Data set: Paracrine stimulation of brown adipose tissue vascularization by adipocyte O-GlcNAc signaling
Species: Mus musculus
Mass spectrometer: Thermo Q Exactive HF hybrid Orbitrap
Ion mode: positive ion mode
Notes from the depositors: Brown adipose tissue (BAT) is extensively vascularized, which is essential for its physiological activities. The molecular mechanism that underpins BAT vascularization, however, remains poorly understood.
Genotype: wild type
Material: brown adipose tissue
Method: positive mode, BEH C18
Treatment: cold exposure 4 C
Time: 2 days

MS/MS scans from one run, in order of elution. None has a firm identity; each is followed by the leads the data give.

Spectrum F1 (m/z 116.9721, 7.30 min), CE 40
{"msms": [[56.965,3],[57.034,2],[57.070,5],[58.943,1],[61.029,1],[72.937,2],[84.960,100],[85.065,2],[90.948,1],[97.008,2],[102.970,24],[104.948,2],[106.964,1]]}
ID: Reads as inorganic or metal-containing ion. The spectrum may be mixed.

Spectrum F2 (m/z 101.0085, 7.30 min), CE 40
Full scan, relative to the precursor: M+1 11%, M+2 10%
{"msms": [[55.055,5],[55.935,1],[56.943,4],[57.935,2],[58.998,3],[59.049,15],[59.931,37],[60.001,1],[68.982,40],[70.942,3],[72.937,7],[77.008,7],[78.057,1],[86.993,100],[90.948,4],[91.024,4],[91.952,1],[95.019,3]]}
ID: Reads as magnesium adduct ion (MgC2H5O3+).

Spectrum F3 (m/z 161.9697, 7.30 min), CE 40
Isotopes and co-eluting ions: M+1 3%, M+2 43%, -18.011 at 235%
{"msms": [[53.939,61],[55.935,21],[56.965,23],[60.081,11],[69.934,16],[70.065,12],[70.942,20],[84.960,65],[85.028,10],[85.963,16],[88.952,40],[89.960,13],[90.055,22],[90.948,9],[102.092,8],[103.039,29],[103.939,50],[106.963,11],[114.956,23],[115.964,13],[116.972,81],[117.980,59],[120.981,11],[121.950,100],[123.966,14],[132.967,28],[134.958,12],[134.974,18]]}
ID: Reads as inorganic or metal-containing ion.

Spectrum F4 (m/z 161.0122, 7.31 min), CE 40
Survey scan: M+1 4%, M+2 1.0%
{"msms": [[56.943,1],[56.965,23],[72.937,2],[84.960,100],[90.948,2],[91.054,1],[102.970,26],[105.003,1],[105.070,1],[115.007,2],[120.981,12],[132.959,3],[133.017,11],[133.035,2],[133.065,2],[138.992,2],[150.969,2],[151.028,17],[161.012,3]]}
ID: Reads as calcium adduct ion (CaC4H9O4+).

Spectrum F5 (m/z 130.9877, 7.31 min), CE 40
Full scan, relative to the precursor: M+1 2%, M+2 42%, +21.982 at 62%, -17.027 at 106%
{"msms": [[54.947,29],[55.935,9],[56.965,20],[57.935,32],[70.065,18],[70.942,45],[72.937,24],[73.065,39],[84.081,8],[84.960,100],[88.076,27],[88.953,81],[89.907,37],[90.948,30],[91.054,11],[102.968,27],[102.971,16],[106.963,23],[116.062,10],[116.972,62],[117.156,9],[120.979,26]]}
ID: Reads as inorganic or metal-containing ion.

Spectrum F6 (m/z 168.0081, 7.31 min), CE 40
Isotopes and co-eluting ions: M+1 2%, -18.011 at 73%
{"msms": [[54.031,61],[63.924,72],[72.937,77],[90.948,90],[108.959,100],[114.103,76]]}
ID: Reads as inorganic or metal-containing ion.

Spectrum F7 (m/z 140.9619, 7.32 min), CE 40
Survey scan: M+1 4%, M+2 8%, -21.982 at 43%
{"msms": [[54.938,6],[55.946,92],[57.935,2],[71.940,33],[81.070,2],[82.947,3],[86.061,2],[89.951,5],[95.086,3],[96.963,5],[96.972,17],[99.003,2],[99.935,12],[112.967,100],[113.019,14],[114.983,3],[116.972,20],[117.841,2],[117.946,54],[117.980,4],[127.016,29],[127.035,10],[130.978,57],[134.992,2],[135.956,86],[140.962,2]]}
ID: Reads as inorganic or metal-containing ion.

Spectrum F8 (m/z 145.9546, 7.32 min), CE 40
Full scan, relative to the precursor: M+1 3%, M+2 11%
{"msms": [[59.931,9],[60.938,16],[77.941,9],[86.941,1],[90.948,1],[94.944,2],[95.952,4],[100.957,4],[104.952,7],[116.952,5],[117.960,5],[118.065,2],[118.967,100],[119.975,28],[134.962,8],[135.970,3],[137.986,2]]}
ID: Reads as inorganic or metal-containing ion.

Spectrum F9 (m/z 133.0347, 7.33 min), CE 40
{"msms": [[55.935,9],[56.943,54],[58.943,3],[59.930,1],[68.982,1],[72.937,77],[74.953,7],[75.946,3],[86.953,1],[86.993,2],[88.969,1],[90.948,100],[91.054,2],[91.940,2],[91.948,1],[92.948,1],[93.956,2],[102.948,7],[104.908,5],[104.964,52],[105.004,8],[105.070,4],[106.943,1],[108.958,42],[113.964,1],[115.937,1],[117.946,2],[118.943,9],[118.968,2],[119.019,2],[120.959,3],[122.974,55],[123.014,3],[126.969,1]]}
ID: Reads as inorganic or metal-containing ion. The spectrum may be mixed.

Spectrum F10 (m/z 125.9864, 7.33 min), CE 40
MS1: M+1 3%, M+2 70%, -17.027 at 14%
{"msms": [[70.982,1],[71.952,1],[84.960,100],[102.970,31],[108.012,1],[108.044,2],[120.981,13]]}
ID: Reads as calcium adduct ion (CaC3H4NO2+).

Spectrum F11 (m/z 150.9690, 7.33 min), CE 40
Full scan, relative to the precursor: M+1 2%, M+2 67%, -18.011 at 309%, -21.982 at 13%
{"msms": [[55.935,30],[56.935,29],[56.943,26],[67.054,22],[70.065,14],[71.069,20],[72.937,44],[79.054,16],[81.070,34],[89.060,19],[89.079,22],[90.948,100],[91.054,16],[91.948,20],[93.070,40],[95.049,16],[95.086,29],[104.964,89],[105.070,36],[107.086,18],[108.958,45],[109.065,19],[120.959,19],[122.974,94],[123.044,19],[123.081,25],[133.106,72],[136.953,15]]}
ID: Precursor loses CO to 122.974, C2H2O to 108.958, CH2O2 to 104.964, C2H4O2 to 90.948.

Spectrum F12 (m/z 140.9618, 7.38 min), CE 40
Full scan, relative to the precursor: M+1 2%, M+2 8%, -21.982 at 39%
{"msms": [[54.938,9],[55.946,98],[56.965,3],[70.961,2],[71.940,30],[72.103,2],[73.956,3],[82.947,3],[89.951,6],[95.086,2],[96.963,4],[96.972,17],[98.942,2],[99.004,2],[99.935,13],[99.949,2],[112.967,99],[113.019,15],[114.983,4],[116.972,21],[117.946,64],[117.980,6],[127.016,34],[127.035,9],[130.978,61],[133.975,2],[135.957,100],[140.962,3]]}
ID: Reads as inorganic or metal-containing ion.

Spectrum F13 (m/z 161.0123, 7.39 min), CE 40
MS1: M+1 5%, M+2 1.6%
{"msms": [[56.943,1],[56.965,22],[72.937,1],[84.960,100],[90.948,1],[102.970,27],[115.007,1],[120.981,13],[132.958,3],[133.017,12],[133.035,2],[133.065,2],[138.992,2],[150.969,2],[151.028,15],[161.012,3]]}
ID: Reads as calcium adduct ion (CaC4H9O4+).

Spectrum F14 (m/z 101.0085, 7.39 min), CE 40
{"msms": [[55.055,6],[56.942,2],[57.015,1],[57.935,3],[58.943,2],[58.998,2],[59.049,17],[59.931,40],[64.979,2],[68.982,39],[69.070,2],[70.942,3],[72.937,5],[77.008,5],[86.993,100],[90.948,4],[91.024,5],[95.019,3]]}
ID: Reads as magnesium adduct ion (MgC2H5O3+). The spectrum may be mixed.

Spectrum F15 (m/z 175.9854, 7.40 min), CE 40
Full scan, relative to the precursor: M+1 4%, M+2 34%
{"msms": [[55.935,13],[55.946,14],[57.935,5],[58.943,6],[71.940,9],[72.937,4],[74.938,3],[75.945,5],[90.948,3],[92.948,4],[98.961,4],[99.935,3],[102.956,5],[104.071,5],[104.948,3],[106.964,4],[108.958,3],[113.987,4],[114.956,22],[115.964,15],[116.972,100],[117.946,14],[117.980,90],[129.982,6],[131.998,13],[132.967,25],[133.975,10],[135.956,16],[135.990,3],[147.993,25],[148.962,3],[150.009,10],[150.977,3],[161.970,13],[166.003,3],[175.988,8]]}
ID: Reads as inorganic or metal-containing ion.

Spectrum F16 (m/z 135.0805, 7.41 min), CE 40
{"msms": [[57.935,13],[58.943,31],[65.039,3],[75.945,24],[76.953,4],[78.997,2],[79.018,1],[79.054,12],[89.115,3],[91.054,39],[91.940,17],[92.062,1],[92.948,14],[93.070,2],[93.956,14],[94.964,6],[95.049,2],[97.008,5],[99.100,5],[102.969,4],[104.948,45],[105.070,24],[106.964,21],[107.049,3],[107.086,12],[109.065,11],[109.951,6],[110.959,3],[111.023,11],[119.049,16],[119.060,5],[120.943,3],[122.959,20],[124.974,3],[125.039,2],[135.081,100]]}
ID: Composition C9H11O+; not identified further. The spectrum may be mixed.
